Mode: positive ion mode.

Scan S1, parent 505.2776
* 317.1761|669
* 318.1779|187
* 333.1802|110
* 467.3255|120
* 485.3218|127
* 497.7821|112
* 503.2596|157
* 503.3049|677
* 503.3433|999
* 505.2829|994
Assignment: Unassigned. tR 5.0 min.

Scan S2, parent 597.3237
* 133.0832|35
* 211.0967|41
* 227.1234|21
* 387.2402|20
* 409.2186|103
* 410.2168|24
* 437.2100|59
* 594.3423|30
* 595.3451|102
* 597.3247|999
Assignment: Ion formula C29H50NaO11+; adduct and structure open. Another ion of the same compound would help confirm this. tR 5.0 min.

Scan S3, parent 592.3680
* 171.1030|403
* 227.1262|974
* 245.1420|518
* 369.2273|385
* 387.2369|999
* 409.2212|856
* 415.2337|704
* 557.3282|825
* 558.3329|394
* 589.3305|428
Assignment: Tentative composition C29H54NO11+. Another ion of the same compound would help confirm this. tR 5.0 min.

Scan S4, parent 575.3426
* 125.0954|234 (C8H13O+)
* 189.1125|302 (C9H17O4+)
* 227.1280|632 (C12H19O4+)
* 245.1365|205
* 369.2270|455 (C20H33O6+)
* 387.2383|999 (C20H35O7+ (C9H16O4 lost))
* 415.2318|473 (C21H35O8+ (C8H16O3 lost))
* 539.3209|337 (C29H47O9+ (2 H2O lost))
* 557.3339|743
* 558.3351|256
Assignment: Tentative composition C29H51O11+. tR 5.0 min.

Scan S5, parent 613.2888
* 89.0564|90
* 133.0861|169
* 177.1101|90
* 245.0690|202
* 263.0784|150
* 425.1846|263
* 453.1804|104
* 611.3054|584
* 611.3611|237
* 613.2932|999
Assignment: Fragments with one fitting formula: 133.0861 C6H13O3+. Commonly read as 133.0861 (polyethylene glycol unit), though other structures fit. tR 5.0 min.

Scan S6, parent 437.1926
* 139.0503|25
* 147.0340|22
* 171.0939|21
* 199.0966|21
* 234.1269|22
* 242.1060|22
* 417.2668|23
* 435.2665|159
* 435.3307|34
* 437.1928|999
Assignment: Tentative composition C24H30NaO6+. A better scan would help confirm this. tR 5.0 min.

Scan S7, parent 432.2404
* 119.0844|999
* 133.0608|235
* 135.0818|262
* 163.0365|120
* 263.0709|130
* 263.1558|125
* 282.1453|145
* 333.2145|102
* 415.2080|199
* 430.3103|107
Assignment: Ion formula C24H34NO6+; adduct and structure open. A better scan would help confirm this. tR 5.0 min.

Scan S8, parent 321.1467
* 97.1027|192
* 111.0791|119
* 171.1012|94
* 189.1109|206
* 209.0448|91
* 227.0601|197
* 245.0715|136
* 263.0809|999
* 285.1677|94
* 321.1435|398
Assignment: Fragments with one fitting formula: 171.1012 C9H15O3+. tR 5.1 min.

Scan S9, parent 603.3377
* 189.1120|153 (C9H17O4+)
* 227.1274|634 (C12H19O4+)
* 397.2231|431 (C21H33O7+)
* 398.2249|142
* 415.2326|999 (C21H35O8+ (C9H16O4 lost))
* 416.2375|249
* 567.3157|378 (C30H47O10+ (2 H2O lost))
* 568.3188|126
* 585.3278|441 (C30H49O11+ (H2O lost))
* 586.3323|178
Assignment: Tentative composition C30H51O12+. tR 5.1 min.

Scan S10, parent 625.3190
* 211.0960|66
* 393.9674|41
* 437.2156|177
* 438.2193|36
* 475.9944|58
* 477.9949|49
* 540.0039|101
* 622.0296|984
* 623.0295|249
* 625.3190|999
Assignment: Tentative composition C30H50NaO12+. Another ion of the same compound would help confirm this. Much of the strong signal is not assigned to this ion. tR 5.1 min.

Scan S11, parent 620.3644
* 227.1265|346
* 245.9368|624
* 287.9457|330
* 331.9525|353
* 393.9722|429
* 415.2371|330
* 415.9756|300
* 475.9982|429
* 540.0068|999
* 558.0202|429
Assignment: Tentative composition C30H54NO12+. A better scan would help confirm this. Much of the strong signal is not assigned to this ion. tR 5.1 min.

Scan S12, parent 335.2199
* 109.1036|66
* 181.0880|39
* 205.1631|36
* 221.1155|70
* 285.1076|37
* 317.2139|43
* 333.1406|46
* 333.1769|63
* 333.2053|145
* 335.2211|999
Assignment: Tentative composition C20H31O4+. A better scan would help confirm this. tR 5.1 min.

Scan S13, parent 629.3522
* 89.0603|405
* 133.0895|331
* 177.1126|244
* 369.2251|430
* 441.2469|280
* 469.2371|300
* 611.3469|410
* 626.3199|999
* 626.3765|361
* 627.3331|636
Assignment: Tentative composition C32H53O12+. tR 5.1 min.

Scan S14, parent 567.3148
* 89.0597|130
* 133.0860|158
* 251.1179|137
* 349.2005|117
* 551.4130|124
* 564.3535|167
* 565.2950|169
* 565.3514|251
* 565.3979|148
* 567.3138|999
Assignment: Tentative composition C28H48NaO10+. A better scan would help confirm this. tR 5.1 min.

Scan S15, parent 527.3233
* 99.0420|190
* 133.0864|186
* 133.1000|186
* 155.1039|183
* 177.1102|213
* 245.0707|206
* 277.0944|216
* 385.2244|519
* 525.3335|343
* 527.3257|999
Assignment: Fragments with one fitting formula: 133.0864 C6H13O3+. Commonly read as 133.0864 (polyethylene glycol unit), though other structures fit. tR 5.1 min.

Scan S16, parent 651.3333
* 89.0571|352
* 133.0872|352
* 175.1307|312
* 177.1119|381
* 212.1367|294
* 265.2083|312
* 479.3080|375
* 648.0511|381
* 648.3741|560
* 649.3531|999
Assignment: No annotation. tR 5.2 min.

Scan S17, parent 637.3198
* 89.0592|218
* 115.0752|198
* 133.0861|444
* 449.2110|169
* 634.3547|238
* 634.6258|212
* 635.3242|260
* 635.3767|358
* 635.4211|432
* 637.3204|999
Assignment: Fragments with one fitting formula: 133.0861 C6H13O3+, 115.0752 C6H11O2+, 89.0592 C4H9O2+. Commonly read as 133.0861 (polyethylene glycol unit), 89.0592 (polyethylene glycol unit), though other structures fit. tR 5.2 min.

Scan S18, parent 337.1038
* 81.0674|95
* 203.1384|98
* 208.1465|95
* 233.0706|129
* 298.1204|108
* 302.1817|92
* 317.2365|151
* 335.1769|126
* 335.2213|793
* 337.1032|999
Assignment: Tentative composition C18H18NaO5+. A better scan would help confirm this. tR 5.2 min.

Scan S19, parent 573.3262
* 133.0869|304
* 177.1120|200
* 189.1117|262 (C9H17O4+)
* 227.1271|999 (C12H19O4+)
* 367.2169|233 (C14H31N4O7+)
* 385.2191|524 (C18H31N3O6+•)
* 399.2437|424 (C27H31N2O+ (C3H14N2O6 lost))
* 415.2508|221 (C28H33NO2+•)
* 555.3091|784
* 557.3350|300
Assignment: Tentative composition C30H45N4O7+. A better scan would help confirm this. tR 5.2 min.

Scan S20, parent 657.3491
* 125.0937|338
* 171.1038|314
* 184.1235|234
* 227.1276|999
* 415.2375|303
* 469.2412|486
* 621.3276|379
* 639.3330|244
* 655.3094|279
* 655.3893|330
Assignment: Neutral losses: 2 H2O to 621.3276. tR 5.2 min.

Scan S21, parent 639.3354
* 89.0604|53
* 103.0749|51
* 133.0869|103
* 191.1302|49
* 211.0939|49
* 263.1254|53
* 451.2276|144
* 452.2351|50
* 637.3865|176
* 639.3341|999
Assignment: Tentative composition C31H52NaO12+. tR 5.3 min.

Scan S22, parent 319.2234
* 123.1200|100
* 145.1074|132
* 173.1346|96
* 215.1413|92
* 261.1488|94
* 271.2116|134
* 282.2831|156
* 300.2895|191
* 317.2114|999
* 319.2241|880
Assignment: Unknown. tR 5.3 min.

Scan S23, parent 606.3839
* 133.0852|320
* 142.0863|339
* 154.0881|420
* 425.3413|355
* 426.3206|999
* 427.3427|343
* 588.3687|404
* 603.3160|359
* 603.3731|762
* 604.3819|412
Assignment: Neutral losses: C6H12O6 to 426.3206. Fragments with one fitting formula: 142.0863 C7H12NO2+. tR 5.3 min.

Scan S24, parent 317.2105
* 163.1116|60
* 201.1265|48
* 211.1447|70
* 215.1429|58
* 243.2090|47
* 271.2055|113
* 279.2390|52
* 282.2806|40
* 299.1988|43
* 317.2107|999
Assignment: C20H29O3+; most likely C20H28O3 as [M+H]+. No structure assigned. tR 5.3 min.

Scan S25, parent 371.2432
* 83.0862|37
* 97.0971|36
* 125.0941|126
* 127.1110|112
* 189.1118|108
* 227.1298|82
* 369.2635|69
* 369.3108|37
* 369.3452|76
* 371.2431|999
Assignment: Tentative composition C20H35O6+. A better scan would help confirm this. tR 5.4 min.

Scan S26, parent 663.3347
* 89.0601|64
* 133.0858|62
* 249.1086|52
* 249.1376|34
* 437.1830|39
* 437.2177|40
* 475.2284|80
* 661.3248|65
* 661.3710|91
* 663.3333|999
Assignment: Tentative composition C33H52NaO12+. A better scan would help confirm this. tR 5.4 min.

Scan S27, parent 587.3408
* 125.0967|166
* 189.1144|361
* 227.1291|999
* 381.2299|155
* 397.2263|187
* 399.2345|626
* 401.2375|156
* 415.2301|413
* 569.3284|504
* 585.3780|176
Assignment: Tentative composition C30H51O11+. A better scan would help confirm this. tR 5.4 min.

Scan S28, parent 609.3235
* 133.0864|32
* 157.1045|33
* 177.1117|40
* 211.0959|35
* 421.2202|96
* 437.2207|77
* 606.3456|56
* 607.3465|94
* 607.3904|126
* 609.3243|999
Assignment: Tentative composition C30H50NaO11+. Another ion of the same compound would help confirm this. tR 5.4 min.

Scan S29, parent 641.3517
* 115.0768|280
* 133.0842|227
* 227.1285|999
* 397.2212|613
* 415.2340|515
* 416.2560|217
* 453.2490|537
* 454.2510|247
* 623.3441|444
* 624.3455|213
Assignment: Unknown. tR 5.4 min.

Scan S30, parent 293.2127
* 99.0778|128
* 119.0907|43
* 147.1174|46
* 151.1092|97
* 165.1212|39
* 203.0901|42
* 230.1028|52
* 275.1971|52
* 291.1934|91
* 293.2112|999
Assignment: Ion formula C18H29O3+; adduct and structure open. A better scan would help confirm this. tR 5.5 min.

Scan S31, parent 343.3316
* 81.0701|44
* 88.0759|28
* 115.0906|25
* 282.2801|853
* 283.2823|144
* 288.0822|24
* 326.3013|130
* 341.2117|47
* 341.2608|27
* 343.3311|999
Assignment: Ion formula C20H43N2O2+; adduct and structure open. A better scan would help confirm this. tR 5.6 min.

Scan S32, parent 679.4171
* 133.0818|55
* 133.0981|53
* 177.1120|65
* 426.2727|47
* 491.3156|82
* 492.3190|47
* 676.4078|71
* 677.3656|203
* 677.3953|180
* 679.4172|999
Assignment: Tentative composition C39H60NaO8+. A better scan would help confirm this. tR 5.6 min.

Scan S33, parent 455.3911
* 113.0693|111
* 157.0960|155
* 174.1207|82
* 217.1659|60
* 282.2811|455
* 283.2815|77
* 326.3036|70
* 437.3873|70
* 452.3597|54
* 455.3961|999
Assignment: Unassigned. tR 5.6 min.

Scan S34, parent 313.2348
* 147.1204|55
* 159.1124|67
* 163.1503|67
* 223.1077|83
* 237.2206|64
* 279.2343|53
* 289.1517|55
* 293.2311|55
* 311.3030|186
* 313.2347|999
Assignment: Ion formula C16H34NaO4+; adduct and structure open. Another ion of the same compound would help confirm this. tR 5.7 min.
